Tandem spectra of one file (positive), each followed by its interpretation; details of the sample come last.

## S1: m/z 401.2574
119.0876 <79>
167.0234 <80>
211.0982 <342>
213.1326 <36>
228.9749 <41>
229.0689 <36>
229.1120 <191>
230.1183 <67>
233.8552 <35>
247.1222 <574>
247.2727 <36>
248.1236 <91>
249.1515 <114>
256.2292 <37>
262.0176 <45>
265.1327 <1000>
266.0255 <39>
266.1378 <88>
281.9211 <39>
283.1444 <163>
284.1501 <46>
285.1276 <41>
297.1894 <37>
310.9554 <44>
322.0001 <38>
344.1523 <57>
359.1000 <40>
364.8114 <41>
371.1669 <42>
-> Formula candidates: C27H33N2O+ (46% of fragment height). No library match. Elutes at 6.1 min.

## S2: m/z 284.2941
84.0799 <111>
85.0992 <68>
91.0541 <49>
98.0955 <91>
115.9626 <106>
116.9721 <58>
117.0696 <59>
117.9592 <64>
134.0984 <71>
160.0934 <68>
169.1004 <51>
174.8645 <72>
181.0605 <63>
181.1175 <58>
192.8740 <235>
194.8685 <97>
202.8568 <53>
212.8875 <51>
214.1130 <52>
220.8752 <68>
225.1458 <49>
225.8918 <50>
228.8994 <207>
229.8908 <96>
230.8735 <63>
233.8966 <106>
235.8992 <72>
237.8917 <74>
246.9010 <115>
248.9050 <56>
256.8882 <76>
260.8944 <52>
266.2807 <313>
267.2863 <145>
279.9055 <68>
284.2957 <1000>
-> Ion formula probably C18H38NO+. Elutes at 9.4 min.

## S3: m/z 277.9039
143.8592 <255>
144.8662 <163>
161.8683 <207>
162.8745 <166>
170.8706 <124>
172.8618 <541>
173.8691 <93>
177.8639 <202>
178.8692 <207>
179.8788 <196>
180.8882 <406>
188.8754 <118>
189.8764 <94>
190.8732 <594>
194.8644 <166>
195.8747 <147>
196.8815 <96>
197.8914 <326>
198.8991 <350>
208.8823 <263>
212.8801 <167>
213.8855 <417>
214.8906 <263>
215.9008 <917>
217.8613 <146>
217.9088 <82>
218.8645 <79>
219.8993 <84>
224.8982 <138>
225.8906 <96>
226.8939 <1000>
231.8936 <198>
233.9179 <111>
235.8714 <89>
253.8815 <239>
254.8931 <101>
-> Likely inorganic or metal-containing ion. Elutes at 12.4 min.

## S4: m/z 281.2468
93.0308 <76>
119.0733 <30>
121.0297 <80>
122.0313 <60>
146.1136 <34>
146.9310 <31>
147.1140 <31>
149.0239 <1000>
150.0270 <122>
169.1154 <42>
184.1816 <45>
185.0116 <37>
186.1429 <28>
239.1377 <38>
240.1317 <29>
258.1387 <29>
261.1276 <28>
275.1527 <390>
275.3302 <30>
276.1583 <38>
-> Ion formula probably C18H33O2+. The call may need more than this one scan. Some main peaks are unassigned, so the spectrum may be mixed. Elutes at 6.9 min.

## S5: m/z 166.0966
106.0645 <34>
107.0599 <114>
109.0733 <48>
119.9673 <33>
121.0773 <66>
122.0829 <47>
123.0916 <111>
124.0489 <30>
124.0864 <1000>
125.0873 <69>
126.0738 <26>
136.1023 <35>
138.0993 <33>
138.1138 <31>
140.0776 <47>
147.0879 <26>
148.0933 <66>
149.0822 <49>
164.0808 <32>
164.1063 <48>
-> C8H12N3O+; most likely C8H11N3O as [M+H]+. No structure assigned. A better scan would help confirm this. Elutes at 12.1 min.
Peak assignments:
  107.0599 C6H7N2+ (loss of C2H5NO)
  123.0916 C7H11N2+ (loss of HNCO)
  124.0864 C6H10N3+ (loss of C2H2O)
Chance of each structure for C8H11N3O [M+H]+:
  N-(4,6-dimethylpyrimidin-2-yl)acetamide, CC(=O)Nc1nc(C)cc(C)n1: 15%
  not listed: 85%

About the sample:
Organism: Homo sapiens
Instrument: maXis
Extract: methanol-water (4:1)
Material: breast milk
Clinical group: healthy
Method: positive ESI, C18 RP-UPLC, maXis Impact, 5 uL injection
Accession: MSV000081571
